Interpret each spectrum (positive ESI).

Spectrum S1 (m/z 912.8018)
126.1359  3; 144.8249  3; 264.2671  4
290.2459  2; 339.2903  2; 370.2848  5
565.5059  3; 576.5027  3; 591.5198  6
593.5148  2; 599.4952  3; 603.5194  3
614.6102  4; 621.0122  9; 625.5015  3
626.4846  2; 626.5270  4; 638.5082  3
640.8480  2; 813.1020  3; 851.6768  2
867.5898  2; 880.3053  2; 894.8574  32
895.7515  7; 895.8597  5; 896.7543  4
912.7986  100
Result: Ion formula probably C58H106NO6+. Eluted at 6168 s.

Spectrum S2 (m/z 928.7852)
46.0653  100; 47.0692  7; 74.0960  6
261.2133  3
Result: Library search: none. Formula: undetermined. Fragments with one fitting formula: 74.0960 C4H12N+, 46.0653 C2H8N+. Eluted at 6177 s.

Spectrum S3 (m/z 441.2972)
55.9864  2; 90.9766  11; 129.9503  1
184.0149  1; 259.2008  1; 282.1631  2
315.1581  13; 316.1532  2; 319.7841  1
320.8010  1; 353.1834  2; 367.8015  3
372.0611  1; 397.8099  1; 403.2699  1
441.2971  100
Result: Composition C26H42NaO4+; not identified further. Another ion of the same compound would help confirm this. Eluted at 6187 s.

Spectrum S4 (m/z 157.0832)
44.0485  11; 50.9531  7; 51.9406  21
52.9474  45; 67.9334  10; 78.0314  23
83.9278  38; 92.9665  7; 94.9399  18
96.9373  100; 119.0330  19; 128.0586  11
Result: Likely inorganic or metal-containing ion. Confidence 0.80. Eluted at 6193 s.

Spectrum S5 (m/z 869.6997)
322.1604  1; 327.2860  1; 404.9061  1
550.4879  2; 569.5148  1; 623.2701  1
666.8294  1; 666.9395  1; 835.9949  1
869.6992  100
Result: Composition C53H98KO6+; not identified further. Another ion of the same compound would help confirm this. Eluted at 6215 s.

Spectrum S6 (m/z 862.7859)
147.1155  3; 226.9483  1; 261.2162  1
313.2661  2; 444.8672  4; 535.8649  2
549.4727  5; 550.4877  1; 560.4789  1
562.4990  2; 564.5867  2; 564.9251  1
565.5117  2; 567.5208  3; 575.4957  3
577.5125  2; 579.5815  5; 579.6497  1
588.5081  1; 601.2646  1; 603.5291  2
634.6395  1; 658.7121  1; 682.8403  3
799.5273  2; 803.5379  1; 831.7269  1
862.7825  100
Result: Ion formula probably C54H104NO6+. Eluted at 6224 s.

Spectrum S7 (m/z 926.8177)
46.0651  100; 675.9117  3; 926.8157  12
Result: Ion formula probably C59H108NO6+. Confidence 0.81. Eluted at 6230 s.

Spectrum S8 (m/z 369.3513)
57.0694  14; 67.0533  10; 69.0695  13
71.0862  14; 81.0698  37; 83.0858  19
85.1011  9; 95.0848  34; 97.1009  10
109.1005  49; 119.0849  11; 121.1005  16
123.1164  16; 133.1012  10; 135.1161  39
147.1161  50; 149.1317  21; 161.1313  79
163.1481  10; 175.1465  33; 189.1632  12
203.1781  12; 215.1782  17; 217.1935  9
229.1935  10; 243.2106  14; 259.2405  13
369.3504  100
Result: [M+H-2H2O]+ of C27H48O2; a weak lead is 5-beta-cholestan-3-beta,6-beta-diol, CC(C)CCCC(C)C1CCC2C3CC(O)C4CC(O)CCC4(C)C3CCC12C or something close to it. Class: Steroids and steroid derivatives. Confidence 0.67. Eluted at 6243 s.
Peak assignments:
  57.0694 C4H9+
  67.0533 C5H7+
  69.0695 C5H9+
  71.0862 C5H11+
  81.0698 C6H9+
  83.0858 C6H11+
  85.1011 C6H13+
  95.0848 C7H11+
  97.1009 C7H13+
  109.1005 C8H13+
  119.0849 C9H11+
  121.1005 C9H13+
  123.1164 C9H15+
  133.1012 C10H13+
  135.1161 C10H15+
  147.1161 C11H15+
  149.1317 C11H17+
  161.1313 C12H17+
  163.1481 C12H19+
  189.1632 C14H21+
  203.1781 C15H23+
  215.1782 C16H23+
  229.1935 C17H25+
  243.2106 C18H27+
  259.2405 C19H31+
  369.3504 precursor
Ranked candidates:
  Cholesterol, CC(C)CCCC(C)C1CCC2C3CC=C4CC(O)CCC4(C)C3CCC12C as [M+H-H2O]+: 30%
  5-beta-cholestan-3-beta,6-beta-diol, CC(C)CCCC(C)C1CCC2C3CC(O)C4CC(O)CCC4(C)C3CCC12C as [M+H-2H2O]+: 5%
  none of these: 65%

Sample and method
Sample origin: Homo sapiens
Acquired on: 6545 Q-TOF LC/MS
Study: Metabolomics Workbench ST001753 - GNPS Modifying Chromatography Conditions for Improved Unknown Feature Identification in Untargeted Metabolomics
Keywords: GNPS
